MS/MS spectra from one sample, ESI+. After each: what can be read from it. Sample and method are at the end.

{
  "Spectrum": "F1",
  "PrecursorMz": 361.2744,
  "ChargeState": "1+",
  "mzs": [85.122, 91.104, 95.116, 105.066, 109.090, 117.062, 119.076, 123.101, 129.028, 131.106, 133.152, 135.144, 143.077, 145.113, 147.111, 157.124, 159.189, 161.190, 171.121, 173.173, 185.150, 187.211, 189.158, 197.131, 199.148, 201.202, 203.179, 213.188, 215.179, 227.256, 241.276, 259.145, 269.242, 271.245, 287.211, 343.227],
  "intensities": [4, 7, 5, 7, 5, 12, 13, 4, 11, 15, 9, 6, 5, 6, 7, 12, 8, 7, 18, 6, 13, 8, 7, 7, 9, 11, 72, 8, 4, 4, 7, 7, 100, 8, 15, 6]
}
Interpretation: Ion formula probably C23H37O3+. Much of the strong signal is not assigned to this ion. Elutes at 6.7 min.

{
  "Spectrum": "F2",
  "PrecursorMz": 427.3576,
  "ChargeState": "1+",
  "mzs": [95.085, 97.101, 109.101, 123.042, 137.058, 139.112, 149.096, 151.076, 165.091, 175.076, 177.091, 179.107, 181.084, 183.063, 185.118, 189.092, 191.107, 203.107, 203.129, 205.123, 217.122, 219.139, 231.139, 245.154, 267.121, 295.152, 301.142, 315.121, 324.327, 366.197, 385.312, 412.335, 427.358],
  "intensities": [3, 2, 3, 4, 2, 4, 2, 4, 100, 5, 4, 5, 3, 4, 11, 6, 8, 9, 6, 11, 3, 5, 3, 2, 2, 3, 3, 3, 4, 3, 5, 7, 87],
  "ion": ["", "", "", "", "", "C9H15O+", "", "", "C10H13O2+", "C11H11O2+", "", "C11H15O2+", "", "", "", "C12H13O2+", "C12H15O2+", "C13H15O2+", "", "C13H17O2+", "", "C14H19O2+", "", "", "", "", "", "", "", "", "C26H41O2+ (C3H6 lost)", "", "C29H47O2+ (precursor)"]
}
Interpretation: Ion formula probably C29H47O2+. A better scan would help confirm this. (p = 0.75). Elutes at 8.5 min.
Candidates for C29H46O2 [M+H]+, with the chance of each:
  CC(C)=CCCC(C)=CCCC(C)CCCC1(C)CCc2c(C)c(O)c(C)c(C)c2O1: 0.30
  none of these: 0.70

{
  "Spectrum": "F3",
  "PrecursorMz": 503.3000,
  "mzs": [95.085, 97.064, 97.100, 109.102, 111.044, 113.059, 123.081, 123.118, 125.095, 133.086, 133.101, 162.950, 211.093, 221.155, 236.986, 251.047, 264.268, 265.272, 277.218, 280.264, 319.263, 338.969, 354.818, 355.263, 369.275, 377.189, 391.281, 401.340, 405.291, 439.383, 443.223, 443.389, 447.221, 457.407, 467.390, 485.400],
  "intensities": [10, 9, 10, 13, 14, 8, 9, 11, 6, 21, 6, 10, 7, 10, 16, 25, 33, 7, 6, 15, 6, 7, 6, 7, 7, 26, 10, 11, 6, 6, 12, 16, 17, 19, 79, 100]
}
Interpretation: By mass alone: 133.101 C10H13+, 133.086 C6H13O3+, 123.118 C9H15+, 123.081 C8H11O+, 109.102 C8H13+, 95.085 C7H11+. Possible markers: 133.086 (polyethylene glycol unit). Formula: undetermined. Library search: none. Elutes at 9.1 min.

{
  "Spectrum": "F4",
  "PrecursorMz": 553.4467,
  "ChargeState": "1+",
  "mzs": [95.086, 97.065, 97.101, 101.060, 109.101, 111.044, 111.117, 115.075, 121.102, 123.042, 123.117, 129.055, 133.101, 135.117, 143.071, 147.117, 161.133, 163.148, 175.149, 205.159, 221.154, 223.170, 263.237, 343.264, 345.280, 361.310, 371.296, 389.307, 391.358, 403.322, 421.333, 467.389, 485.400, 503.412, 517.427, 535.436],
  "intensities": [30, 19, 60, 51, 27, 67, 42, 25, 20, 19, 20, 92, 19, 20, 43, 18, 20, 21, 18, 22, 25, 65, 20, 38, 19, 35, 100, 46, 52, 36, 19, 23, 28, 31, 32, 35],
  "ion": ["C7H11+", "C6H9O+", "C7H13+", "C5H9O2+", "C8H13+", "C6H7O2+", "C8H15+", "C6H11O2+", "C9H13+", "", "C9H15+", "C6H9O3+", "C10H13+", "C10H15+", "C7H11O3+", "C11H15+", "C12H17+", "C12H19+", "C13H19+", "C14H21O+", "C14H21O2+", "C14H23O2+", "C18H31O+", "", "", "C24H41O2+", "", "", "C26H47O2+", "", "C26H45O4+", "C32H51O2+ (CH10O4 lost)", "C32H53O3+ (CH8O3 lost)", "C32H55O4+ (CH6O2 lost)", "C33H57O4+ (2 H2O lost)", "C33H59O5+ (H2O lost)"]
}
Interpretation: Ion formula probably C33H61O6+. (p = 0.54). Elutes at 9.7 min.

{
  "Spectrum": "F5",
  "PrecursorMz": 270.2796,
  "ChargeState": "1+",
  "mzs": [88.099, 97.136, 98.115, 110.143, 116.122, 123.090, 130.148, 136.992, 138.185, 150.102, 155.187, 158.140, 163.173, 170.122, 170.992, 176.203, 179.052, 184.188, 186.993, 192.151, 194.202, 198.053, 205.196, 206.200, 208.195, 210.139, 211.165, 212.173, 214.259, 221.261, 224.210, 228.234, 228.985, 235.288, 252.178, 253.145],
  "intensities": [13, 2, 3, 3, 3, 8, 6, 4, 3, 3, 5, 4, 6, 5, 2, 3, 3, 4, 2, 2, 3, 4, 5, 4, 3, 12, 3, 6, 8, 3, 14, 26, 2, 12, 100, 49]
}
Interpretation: Ion formula probably C17H36NO+. Much of the strong signal is not assigned to this ion. Elutes at 10.0 min.

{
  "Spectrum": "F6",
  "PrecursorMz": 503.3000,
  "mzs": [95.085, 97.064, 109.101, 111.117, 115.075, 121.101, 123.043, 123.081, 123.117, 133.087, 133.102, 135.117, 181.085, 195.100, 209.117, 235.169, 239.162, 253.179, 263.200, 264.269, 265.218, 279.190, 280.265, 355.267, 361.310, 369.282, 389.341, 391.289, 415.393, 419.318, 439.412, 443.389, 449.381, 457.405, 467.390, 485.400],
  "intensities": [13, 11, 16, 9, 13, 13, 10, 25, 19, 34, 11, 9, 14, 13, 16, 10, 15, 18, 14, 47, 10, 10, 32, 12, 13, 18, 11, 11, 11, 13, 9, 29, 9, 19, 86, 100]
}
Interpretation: By mass alone: 135.117 C10H15+, 133.102 C10H13+, 133.087 C6H13O3+, 123.117 C9H15+, 123.081 C8H11O+, 121.101 C9H13+, 111.117 C8H15+, 109.101 C8H13+, 95.085 C7H11+. Possible markers: 133.087 (polyethylene glycol unit). Formula: undetermined. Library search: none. Elutes at 10.3 min.

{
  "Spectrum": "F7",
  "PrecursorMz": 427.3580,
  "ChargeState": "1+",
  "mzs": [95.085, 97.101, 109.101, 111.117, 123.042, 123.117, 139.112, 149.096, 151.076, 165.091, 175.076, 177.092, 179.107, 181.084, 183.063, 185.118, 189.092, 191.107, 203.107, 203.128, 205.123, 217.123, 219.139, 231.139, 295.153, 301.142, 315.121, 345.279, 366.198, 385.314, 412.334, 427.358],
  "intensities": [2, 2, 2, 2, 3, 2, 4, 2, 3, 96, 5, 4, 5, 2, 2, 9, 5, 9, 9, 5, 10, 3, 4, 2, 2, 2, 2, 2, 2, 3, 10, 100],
  "ion": ["", "", "", "", "", "", "", "", "", "C10H13O2+", "C11H11O2+", "", "C11H15O2+", "", "", "", "C12H13O2+", "C12H15O2+", "C13H15O2+", "", "C13H17O2+", "", "", "", "", "", "", "", "", "", "C28H44O2+•", "C29H47O2+ (precursor)"]
}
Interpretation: Ion formula probably C29H47O2+. A better scan would help confirm this. (p = 0.75). Elutes at 14.1 min.
Candidates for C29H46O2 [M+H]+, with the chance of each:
  CC(C)=CCCC(C)=CCCC(C)CCCC1(C)CCc2c(C)c(O)c(C)c(C)c2O1: 0.30
  none of these: 0.70

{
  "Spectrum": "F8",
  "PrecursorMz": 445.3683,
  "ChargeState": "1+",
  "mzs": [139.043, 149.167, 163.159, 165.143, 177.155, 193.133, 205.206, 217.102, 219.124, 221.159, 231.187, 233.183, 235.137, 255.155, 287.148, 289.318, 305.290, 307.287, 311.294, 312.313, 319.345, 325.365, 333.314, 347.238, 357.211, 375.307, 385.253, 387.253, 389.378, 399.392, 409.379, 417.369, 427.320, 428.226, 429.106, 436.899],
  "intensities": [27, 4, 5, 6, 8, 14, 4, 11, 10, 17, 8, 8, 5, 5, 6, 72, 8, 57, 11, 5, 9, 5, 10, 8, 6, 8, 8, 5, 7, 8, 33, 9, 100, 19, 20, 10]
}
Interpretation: Ion formula probably C29H49O3+. A better scan would help confirm this. Much of the strong signal is not assigned to this ion. Elutes at 14.6 min.

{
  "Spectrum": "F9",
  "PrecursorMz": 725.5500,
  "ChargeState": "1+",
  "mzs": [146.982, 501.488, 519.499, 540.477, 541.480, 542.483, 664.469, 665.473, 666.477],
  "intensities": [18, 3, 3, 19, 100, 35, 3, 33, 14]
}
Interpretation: Tentatively the lipid SM 34:2;O2 (C39H77N2O6P, [M+Na]+). What was isolated is the M+2 isotope of that ion. (p = 0.64). Elutes at 16.3 min.

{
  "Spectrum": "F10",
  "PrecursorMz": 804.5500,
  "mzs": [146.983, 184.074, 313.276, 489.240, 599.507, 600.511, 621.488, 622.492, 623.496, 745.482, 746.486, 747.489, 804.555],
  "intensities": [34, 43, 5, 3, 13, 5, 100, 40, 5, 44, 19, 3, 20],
  "ion": ["C2H5NaO4P+", "", "C19H37O3+", "", "", "", "", "", "", "C41H71NaO8P+ (C3H9N lost)", "", "", "C44H80NNaO8P+ (precursor)"]
}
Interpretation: Ion C44H80NNaO8P+, likely [M+Na]+ of C44H80NO8P; structure open. Likely class: Glycerophospholipids. (p = 0.83). Elutes at 18.6 min.

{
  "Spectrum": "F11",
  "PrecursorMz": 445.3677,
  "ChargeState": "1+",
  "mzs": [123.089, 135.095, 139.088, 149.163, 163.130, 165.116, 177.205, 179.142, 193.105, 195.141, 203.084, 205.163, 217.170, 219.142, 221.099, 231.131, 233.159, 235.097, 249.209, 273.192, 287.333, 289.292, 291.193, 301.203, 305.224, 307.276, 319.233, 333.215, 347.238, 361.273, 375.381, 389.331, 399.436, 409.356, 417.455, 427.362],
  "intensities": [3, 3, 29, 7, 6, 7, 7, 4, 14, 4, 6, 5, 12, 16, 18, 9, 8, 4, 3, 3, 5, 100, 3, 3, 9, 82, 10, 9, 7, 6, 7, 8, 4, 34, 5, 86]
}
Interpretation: Ion formula probably C29H49O3+. A better scan would help confirm this. Much of the strong signal is not assigned to this ion. Elutes at 19.5 min.

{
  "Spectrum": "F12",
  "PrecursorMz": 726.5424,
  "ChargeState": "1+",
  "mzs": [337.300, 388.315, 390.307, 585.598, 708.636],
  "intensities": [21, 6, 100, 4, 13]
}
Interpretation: Ion formula probably C41H77NO7P+. Likely class: Glycerophospholipids. A better scan would help confirm this. (p = 0.84). Elutes at 20.7 min.

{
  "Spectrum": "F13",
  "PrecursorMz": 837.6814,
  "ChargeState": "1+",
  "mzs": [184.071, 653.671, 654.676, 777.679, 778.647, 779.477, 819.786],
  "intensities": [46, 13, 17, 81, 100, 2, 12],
  "ion": ["", "", "C42H88NO3+", "C48H92NO4P+•", "C47H89NO5P+ (C2H5NO lost)", "", ""]
}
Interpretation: Ion formula probably C49H94N2O6P+. A better scan would help confirm this. (p = 0.63). Elutes at 22.4 min.

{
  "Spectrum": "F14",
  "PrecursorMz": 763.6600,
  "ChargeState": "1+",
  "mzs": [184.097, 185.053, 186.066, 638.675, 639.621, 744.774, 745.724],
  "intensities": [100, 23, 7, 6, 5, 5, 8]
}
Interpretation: Tentatively the lipid SM 38:0;O2 (C43H89N2O6P, [M+H]+). What was isolated is the M+2 isotope of that ion. (p = 0.50). Elutes at 22.5 min.

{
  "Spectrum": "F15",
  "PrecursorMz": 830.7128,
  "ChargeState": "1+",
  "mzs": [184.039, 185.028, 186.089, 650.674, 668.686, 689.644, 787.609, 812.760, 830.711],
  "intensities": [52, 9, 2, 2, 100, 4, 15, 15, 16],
  "ion": ["C11H6NO2+", "", "", "", "", "", "", "", "C47H97N3O6P+ (precursor)"]
}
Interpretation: Ion formula probably C47H97N3O6P+. Another ion of the same compound would help confirm this. (p = 0.54). Elutes at 24.0 min.

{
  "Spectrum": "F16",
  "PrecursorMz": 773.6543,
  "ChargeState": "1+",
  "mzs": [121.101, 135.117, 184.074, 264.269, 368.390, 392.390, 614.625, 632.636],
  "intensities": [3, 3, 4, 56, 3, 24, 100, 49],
  "ion": ["", "", "C5H15NO4P+", "C18H34N+", "", "C26H50NO+", "C42H80NO+", "C42H82NO2+"]
}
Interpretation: Likely the lipid PE-Cer 42:1;O2 (C44H89N2O6P, [M+H]+). (p = 0.73). Elutes at 24.3 min.

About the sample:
Organism or sample type: Homo sapiens
MS platform: LTQ Velos ETD
Method: LC-MS/MS lipidomics, positive mode
Material: blood plasma
Dataset: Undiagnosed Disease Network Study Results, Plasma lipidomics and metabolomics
